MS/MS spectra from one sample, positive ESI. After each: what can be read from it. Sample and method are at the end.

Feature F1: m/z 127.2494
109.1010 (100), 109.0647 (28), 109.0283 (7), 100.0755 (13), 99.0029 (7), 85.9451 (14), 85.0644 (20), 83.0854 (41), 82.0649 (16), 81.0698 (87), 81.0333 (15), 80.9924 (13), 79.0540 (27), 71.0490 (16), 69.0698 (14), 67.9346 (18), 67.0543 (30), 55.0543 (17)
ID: No confident formula. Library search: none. RT = 256 s

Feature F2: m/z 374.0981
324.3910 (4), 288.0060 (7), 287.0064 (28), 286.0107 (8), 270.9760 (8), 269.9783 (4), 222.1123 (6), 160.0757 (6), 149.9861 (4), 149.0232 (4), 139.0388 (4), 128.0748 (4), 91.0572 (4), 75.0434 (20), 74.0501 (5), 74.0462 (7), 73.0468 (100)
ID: Likely metal adduct ion. Estimated probability 0.53. RT = 267 s

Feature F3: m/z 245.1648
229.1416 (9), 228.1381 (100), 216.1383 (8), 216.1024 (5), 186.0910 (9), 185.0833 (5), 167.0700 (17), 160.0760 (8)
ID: Likely formula C15H20N2O ([M+H]+, ion C15H21N2O+). Estimated probability 0.83. RT = 249 s.
Annotated peaks: 160.0760 C10H10NO+ (C5H11N lost); 186.0910 C12H12NO+ (C3H9N lost); 216.1383 C14H18NO+ (CH3N lost); 228.1381 C15H18NO+ (NH3 lost)

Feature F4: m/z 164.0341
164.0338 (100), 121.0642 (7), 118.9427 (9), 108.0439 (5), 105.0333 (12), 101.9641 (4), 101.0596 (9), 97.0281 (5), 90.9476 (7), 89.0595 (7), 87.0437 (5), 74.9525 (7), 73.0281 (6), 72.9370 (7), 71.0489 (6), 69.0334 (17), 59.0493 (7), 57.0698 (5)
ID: Ion formula probably C8H6NO3+. RT = 266 s

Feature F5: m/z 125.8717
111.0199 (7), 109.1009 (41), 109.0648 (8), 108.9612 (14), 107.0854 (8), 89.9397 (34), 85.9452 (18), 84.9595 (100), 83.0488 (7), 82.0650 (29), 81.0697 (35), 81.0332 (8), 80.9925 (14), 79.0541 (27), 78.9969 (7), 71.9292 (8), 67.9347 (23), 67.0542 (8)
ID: No confident formula. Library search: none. RT = 267 s

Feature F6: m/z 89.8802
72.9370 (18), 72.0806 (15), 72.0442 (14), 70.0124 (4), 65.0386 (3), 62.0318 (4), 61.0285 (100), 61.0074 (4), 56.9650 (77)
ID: No confident formula. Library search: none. RT = 267 s

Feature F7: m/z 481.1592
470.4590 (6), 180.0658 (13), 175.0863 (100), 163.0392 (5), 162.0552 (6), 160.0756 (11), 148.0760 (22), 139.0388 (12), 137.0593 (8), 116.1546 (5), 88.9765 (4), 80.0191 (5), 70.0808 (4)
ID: Fragments with one fitting formula: 139.0388 C7H7O3+. Ranked ion formulas (unconfirmed): C25H25N2O8+ (75% of fragment height). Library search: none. RT = 260 s

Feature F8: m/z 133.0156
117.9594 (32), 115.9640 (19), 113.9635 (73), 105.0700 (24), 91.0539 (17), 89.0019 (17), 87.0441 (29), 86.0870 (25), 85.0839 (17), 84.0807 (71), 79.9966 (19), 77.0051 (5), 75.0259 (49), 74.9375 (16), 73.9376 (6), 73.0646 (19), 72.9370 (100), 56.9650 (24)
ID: No confident formula. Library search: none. RT = 276 s

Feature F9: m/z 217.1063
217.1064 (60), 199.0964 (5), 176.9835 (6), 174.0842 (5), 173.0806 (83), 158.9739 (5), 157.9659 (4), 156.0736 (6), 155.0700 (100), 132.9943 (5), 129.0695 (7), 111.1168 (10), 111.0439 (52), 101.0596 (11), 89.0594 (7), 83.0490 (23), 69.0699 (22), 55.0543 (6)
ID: [M+H]+ of C10H16O5; best candidate, uncertain: Lactone G (AA-DEG), O=C1CCCCC(=O)OCCOCCO1. Estimated probability 0.61. RT = 248 s.
Chance of each structure for C10H16O5 [M+H]+: Lactone G (AA-DEG), O=C1CCCCC(=O)OCCOCCO1, p=0.61; other, p=0.39
Annotated peaks: 55.0543 C4H7+ (C6H10O5 lost); 69.0699 C5H9+ (C5H8O5 lost); 83.0490 C5H7O+ (C5H10O4 lost); 89.0594 C4H9O2+ (C6H8O3 lost); 101.0596 C5H9O2+ (C5H8O3 lost); 111.0439 C6H7O2+ (C4H10O3 lost); 111.1168 C8H15+ (C2H2O5 lost); 155.0700 C8H11O3+ (C2H6O2 lost); 173.0806 C8H13O4+ (C2H4O lost); 199.0964 C10H15O4+ (H2O lost); 217.1064 C10H17O5+ precursor

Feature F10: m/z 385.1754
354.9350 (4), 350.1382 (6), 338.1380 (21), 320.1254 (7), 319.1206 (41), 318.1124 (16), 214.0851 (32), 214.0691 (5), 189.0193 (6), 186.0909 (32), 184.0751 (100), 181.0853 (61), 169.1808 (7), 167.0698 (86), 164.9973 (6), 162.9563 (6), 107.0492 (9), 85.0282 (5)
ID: Ranked ion formulas (unconfirmed): C21H25N2O5+ (75% of fragment height). If right, neutral C21H24N2O5, [M+H]+. Under C21H25N2O5+: peaks explained: 350.1382 C21H20NO4+, 338.1380 C20H20NO4+, 318.1124 C20H16NO3+, 214.0851 C13H12NO2+, 186.0909 C12H12NO+, 184.0751 C12H10NO+, 181.0853 C10H13O3+, 167.0698 C9H11O3+, 107.0492 C7H7O+, 85.0282 C4H5O2+. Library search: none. RT = 254 s

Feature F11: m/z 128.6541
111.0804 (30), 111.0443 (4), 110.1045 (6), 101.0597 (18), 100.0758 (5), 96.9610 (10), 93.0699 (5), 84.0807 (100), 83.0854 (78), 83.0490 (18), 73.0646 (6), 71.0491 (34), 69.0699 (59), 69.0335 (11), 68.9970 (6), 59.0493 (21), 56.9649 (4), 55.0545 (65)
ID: No confident formula. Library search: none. RT = 272 s

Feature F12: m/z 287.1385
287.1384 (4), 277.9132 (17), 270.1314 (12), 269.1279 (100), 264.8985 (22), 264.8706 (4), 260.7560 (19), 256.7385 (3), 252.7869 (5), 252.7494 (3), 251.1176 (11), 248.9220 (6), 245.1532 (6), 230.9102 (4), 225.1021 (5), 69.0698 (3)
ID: Likely formula C16H18N2O3 ([M+H]+, ion C16H19N2O3+). Estimated probability 0.90. RT = 274 s.
Chance of each structure for C16H18N2O3 [M+H]+: Pilosine, Cn1cncc1CC1COC(=O)C1C(O)c1ccccc1, p=0.23; Epiisopiloturine, Cn1cnc(CC2COC(=O)C2C(O)c2ccccc2)c1, p=0.09; other, p=0.68
Annotated peaks: 225.1021 C14H13N2O+ (C2H6O2 lost); 251.1176 C16H15N2O+ (2 H2O lost); 269.1279 C16H17N2O2+ (H2O lost); 287.1384 C16H19N2O3+ precursor

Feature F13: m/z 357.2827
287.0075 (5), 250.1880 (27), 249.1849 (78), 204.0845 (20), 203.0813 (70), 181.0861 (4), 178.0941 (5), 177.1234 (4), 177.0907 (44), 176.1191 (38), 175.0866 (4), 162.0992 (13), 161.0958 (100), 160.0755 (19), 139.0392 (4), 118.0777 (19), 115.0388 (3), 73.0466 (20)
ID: Ion formula probably C20H38NO4+. The selected precursor is its M+1 isotope peak. RT = 271 s

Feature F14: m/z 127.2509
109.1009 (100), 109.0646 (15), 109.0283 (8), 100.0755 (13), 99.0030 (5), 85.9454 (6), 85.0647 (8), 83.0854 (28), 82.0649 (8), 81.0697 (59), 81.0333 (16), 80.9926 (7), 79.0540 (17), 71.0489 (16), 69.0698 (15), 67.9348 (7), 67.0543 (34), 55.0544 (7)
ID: No confident formula. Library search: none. RT = 276 s

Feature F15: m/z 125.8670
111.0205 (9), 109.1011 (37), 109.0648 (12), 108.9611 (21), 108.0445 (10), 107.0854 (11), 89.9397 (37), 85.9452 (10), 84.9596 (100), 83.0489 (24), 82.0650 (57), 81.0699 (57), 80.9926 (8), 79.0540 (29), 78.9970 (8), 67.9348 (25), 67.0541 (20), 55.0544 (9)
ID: No confident formula. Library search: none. RT = 264 s

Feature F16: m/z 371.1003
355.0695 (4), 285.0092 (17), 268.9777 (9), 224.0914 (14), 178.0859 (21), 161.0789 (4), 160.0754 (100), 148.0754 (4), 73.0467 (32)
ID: Likely siloxane background ion. Estimated probability 0.95. RT = 259 s

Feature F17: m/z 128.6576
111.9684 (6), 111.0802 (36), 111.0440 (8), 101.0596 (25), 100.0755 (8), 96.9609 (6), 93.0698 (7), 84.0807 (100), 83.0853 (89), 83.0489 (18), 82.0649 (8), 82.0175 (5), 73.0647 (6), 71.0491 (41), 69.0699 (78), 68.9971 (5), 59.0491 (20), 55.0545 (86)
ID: No confident formula. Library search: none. RT = 262 s

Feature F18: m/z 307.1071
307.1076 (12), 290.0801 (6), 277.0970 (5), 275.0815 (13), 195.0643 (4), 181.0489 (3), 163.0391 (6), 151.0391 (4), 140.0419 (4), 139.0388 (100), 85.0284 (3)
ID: Ion formula probably C18H15N2O3+. Estimated probability 0.69. RT = 256 s.
Annotated peaks: 139.0388 C7H7O3+ (C11H8N2 lost); 151.0391 C8H7O3+ (C10H8N2 lost); 163.0391 C9H7O3+ (C9H8N2 lost); 275.0815 C17H11N2O2+ (CH4O lost); 277.0970 C17H13N2O2+ (CH2O lost); 290.0801 C18H12NO3+ (NH3 lost); 307.1076 C18H15N2O3+ precursor

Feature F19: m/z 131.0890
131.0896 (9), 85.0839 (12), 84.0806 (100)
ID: Ion formula probably C6H12NO2+. The selected precursor is its M+1 isotope peak. Estimated probability 0.59. RT = 250 s

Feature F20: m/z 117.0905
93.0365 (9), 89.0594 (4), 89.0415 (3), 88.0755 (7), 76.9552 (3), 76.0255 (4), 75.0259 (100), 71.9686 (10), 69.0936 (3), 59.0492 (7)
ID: Composition C6H13O2+; not identified further. May be an in-source fragment. Much of the strong signal is not assigned to this ion. RT = 276 s

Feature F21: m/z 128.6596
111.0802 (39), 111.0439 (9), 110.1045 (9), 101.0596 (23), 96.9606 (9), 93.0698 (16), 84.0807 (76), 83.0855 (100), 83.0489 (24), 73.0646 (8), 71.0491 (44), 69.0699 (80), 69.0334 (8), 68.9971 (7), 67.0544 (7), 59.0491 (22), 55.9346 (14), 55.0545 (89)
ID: No confident formula. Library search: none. RT = 272 s

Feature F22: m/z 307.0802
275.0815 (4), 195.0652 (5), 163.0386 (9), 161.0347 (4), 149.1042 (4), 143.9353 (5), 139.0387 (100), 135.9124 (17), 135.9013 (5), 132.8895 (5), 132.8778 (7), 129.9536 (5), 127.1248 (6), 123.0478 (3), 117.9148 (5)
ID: Composition C15H15O7+; not identified further. This scan alone may not settle the call. Estimated probability 0.97. RT = 263 s.
Annotated peaks: 139.0387 C7H7O3+ (C8H8O4 lost); 163.0386 C9H7O3+ (C6H8O4 lost); 195.0652 C10H11O4+ (C5H4O3 lost)

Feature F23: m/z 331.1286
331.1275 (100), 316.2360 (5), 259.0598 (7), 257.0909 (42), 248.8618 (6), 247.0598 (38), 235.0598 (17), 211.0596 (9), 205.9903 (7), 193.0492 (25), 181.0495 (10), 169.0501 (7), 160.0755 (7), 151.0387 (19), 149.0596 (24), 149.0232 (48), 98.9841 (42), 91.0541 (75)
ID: Ranked ion formulas (unconfirmed): C17H19N2O5+ (75% of fragment height). If right, neutral C17H18N2O5, [M+H]+. Under C17H19N2O5+: main product ions: 259.0598 C14H11O5+, 257.0909 C14H13N2O3+, 247.0598 C13H11O5+, 235.0598 C12H11O5+, 211.0596 C10H11O5+, 193.0492 C10H9O4+, 181.0495 C9H9O4+, 169.0501 C8H9O4+, 160.0755 C10H10NO+, 151.0387 C8H7O3+, 149.0596 C9H9O2+, 149.0232 C8H5O3+, 91.0541 C7H7+. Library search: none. RT = 273 s

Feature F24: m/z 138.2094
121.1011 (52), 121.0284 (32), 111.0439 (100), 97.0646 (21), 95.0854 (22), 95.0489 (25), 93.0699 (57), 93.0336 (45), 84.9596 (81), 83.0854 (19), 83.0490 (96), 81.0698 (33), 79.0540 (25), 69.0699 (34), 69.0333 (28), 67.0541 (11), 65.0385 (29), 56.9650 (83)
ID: No confident formula. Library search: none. RT = 260 s

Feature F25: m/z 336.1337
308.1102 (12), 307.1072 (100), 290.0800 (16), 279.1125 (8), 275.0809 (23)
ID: Ranked ion formulas (unconfirmed): C19H18N3O3+ (70% of fragment height). If right, neutral C19H17N3O3, [M+H]+. Under C19H18N3O3+: peaks explained: 307.1072 C18H15N2O3+, 290.0800 C18H12NO3+, 279.1125 C17H15N2O2+, 275.0809 C17H11N2O2+. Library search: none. RT = 269 s

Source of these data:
Organisms in the study include: Aspergillaceae sp., Meruliaceae sp.
MS platform: Q Exactive Plus
Preparation in this study: Swabs extracted in ethanol, dried and reconstituted in 5% acetonitrile/water with 0.1% formic acid; wood shavings (20 mg) extracted in 50/50 methanol/water overnight; reversed-phase LC-MS/MS on Q Exactive Plus.
Sample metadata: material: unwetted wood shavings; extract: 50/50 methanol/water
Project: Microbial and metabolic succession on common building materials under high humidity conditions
Tags: metabolomics, built environment, wood
